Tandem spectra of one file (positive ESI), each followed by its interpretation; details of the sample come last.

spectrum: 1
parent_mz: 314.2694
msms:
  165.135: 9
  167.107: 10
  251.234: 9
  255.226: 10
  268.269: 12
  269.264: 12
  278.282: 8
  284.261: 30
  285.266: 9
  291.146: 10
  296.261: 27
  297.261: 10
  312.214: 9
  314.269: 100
Composition C18H36NO3+; not identified further. Observed at 3.3 min.

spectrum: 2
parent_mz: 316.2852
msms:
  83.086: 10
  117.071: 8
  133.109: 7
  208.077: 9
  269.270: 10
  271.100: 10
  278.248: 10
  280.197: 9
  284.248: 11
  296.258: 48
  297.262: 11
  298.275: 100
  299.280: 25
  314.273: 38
Composition C18H38NO3+; not identified further. Observed at 3.2 min.

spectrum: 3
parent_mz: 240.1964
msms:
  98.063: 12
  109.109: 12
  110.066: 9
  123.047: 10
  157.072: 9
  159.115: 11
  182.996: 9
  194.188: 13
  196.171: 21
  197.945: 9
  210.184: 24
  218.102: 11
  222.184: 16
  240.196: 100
C14H26NO2+; most likely C14H25NO2 as [M+H]+. No structure assigned. Observed at 3.3 min.

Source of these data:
Organism listed for the study: Homo sapiens
MS platform: maXis
Extract: SPE, 100% methanol elution
Setting: anaerobic
Material: culture supernatant
Medium: reinforced clostridial medium
Strain: Prevotella denticola DNF00960
Method: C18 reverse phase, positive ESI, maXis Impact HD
Project: HMP cultures full set
